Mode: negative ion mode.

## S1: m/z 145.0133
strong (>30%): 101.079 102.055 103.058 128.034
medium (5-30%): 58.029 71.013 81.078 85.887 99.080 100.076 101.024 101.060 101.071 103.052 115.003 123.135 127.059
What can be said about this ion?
Tentative composition C5H5O5-. A better scan would help confirm this. Some main peaks are unassigned, so the spectrum may be mixed. The spectrum may be mixed. Eluted at 10.5 min. Collision energy 30.

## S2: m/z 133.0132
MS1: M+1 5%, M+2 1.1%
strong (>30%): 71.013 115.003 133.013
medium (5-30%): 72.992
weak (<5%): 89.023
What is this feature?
[M-H]- of C4H6O5; probably Malic acid, O=C(O)CC(O)C(=O)O or a near isomer. Eluted at 10.8 min. Collision energy 30.
Peak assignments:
  133.013: C4H5O5- precursor
  115.003: C4H3O4- (H2O lost)
  89.023: C3H5O3- (CO2 lost)
  72.992: C2HO3- (C2H4O2 lost)
  71.013: C3H3O2- (CH2O3 lost)
Chance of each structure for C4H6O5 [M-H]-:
  Malic acid, O=C(O)CC(O)C(=O)O: 36%
  2,3-dihydroxy-4-oxobutanoic acid, O=CC(O)C(O)C(=O)O: 9%
  2,4,4-trihydroxybut-3-enoic acid, O=C(O)C(O)C=C(O)O: 8%
  3,4,4-trihydroxybut-2-enoic acid, O=C(O)C=C(O)C(O)O: 4%
  not listed: 43%

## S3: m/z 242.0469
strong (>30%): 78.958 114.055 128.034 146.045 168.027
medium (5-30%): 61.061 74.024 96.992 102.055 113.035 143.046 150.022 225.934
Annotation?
Unknown. Eluted at 10.9 min. Collision energy 30.

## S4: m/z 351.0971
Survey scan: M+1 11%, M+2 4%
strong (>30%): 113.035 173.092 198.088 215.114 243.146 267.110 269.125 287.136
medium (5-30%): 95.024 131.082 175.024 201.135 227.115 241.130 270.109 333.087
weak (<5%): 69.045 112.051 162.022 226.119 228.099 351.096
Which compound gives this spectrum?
Unassigned. Eluted at 11.0 min. Collision energy 30.

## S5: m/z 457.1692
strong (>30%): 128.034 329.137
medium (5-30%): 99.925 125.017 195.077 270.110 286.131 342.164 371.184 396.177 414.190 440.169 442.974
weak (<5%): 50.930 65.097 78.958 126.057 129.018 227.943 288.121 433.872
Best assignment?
Tentatively Ergothioneine, C[N+](C)(C)C(Cc1cnc([S-])[nH]1)C(=O)O (C9H15N3O2S, [2M-H]-). This ion alone may not settle the call. Eluted at 10.6 min. Collision energy 30.
Peak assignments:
  371.184: C15H27N6O3S- (C3H2OS lost)
  329.137: C12H21N6O3S-
  286.131: C11H20N5O2S-
  195.077: C9H11N2O3-
  129.018: C5H5O4-
  128.034: C5H6NO3-
  125.017: C5H5N2S-

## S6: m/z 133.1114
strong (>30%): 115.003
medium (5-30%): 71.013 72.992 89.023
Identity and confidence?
Unknown. The spectrum may be mixed. Eluted at 10.8 min. Collision energy 30.

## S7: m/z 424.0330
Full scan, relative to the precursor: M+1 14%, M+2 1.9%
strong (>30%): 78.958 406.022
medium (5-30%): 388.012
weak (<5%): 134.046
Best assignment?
C11H15N5O9PS-; most likely C11H16N5O9PS as [M-H]-. No structure assigned. Eluted at 10.9 min. Collision energy 30.
Peak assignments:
  78.958: O3P-
Chance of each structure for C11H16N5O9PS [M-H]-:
  Nc1ncnc2c1ncn2C1OC(COP(=O)(O)CS(=O)(=O)O)C(O)C1O: 21%
  Nc1ncnc2c1ncn2C1OC(COS(=O)(=O)CP(=O)(O)O)C(O)C1O (in silico): 3%
  not listed: 76%

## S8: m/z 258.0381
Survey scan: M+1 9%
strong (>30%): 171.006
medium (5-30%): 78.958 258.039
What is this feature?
Tentatively glycero-3-phosphoserine, NC(COP(=O)(O)OCC(O)CO)C(=O)O (C6H14NO8P, [M-H]-). Eluted at 10.9 min. Collision energy 30.
Peak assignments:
  258.039: C6H13NO8P- precursor
  171.006: C3H8O6P- (C3H5NO2 lost)
  78.958: O3P-
Chance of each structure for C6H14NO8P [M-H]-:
  glycero-3-phosphoserine, NC(COP(=O)(O)OCC(O)CO)C(=O)O: 63%
  NC(COP(=O)(O)OC(CO)CO)C(=O)O: 5%
  not listed: 32%

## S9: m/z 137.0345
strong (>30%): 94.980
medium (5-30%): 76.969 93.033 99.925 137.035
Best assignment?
Reads as inorganic or metal-containing ion. A better scan would help confirm this. The spectrum may be mixed. Eluted at 10.8 min. Collision energy 30.

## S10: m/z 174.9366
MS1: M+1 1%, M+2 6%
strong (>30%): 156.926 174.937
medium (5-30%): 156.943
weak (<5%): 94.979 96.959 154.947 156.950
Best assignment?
Reads as inorganic or metal-containing ion. Eluted at 11.0 min. Collision energy 30.

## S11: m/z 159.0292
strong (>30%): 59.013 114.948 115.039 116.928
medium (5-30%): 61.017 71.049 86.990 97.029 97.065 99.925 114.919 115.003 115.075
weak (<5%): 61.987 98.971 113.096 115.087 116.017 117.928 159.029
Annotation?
Ion formula C6H7O5-; adduct and structure open. The spectrum may be mixed. Eluted at 10.7 min. Collision energy 30.

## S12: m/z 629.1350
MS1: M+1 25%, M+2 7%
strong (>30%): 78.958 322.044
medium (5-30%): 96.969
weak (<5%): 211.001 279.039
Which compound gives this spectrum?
Candidate ion formulas, none certain: C20H30N4O17P- (100% of fragment height). If right, neutral C20H31N4O17P, [M-H]-. Assuming C20H30N4O17P-: fragments: 96.969 H2O4P-, 78.958 O3P-. Eluted at 11.1 min. Collision energy 30.

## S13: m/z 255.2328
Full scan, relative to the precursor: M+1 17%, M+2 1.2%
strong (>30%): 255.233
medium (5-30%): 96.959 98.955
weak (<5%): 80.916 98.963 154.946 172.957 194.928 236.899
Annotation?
Tentative composition C16H31O2-. Eluted at 11.0 min. Collision energy 30.

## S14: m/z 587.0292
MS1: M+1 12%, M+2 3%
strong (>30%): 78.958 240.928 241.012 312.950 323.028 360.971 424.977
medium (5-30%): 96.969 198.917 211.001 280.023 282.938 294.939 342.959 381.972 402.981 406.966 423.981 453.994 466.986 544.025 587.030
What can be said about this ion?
[M+Na-2H]- of C15H24N2O17P2; probably Uridine diphosphate glucose, O=c1nc(O)ccn1C1OC(COP(=O)(O)OP(=O)(O)OC2OC(CO)C(O)C(O)C2O)C(O)C1O or a near isomer. This ion alone may not settle the call. Eluted at 10.8 min. Collision energy 30.
Peak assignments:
  587.030: C15H22N2NaO17P2- precursor
  381.972: C10H10NO11P2-
  96.969: H2O4P-
  78.958: O3P-

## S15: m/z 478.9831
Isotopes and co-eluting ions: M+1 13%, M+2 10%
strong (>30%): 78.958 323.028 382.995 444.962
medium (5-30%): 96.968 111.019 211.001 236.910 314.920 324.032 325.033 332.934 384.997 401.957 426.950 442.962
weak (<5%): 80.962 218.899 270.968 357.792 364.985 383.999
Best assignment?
Reads as inorganic or metal-containing ion. Eluted at 11.1 min. Collision energy 30.

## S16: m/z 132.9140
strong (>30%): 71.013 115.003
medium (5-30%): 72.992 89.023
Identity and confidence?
Unknown. The spectrum may be mixed. Eluted at 10.8 min. Collision energy 30.

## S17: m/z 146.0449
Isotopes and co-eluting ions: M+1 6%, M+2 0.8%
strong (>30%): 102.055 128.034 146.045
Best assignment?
Likely glutamic acid, NC(CCC(=O)O)C(=O)O (C5H9NO4, [M-H]-). A better scan would help confirm this. Eluted at 10.9 min. Collision energy 30.
Peak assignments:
  146.045: C5H8NO4- precursor
  128.034: C5H6NO3- (H2O lost)
  102.055: C4H8NO2- (CO2 lost)
Chance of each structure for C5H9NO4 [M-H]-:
  glutamic acid, NC(CCC(=O)O)C(=O)O: 87%
  not listed: 13%

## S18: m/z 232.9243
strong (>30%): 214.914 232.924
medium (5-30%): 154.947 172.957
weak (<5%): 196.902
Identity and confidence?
Reads as inorganic or metal-containing ion. Eluted at 10.4 min. Collision energy 30.

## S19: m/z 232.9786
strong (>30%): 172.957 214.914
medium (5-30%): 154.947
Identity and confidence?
Reads as inorganic or metal-containing ion. The spectrum may be mixed. Eluted at 10.4 min. Collision energy 30.

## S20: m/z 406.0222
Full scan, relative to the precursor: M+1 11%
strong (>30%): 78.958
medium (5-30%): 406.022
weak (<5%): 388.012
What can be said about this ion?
Tentative composition C11H13N5O8PS-. This ion alone may not settle the call. Eluted at 11.0 min. Collision energy 30.
Peak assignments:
  406.022: C11H13N5O8PS- precursor
  78.958: O3P-

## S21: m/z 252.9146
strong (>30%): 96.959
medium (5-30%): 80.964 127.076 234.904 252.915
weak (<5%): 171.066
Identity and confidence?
Reads as inorganic or metal-containing ion. Eluted at 11.1 min. Collision energy 30.

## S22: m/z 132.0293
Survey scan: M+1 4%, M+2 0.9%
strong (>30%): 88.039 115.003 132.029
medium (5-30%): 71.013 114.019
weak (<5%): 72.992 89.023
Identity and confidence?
Tentatively Aspartic acid, NC(CC(=O)O)C(=O)O or a related isomer (C4H7NO4, [M-H]-). Eluted at 10.9 min. Collision energy 30.
Peak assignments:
  132.029: C4H6NO4- precursor
  115.003: C4H3O4- (NH3 lost)
  114.019: C4H4NO3- (H2O lost)
  88.039: C3H6NO2- (CO2 lost)
  71.013: C3H3O2- (CH3NO2 lost)
Chance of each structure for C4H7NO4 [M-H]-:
  Aspartic acid, NC(CC(=O)O)C(=O)O: 47%
  4-amino-2-hydroxy-4-oxobutanoic acid, NC(=O)CC(O)C(=O)O: 9%
  not listed: 44%

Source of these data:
Sample origin: Mus musculus
Acquired on: Thermo Q Exactive HF-X Orbitrap
Method: HILIC negative mode
Extract: acetonitrile/methanol/water 4/4/2
Material: Liver
Treatment: fasting 18 h
Genotype: hepatic Pptc7 knockout
This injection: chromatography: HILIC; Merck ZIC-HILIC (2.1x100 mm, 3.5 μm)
Title: Metabolite analysis of hepatic Pptc7-ko mice under fed or fasting conditions
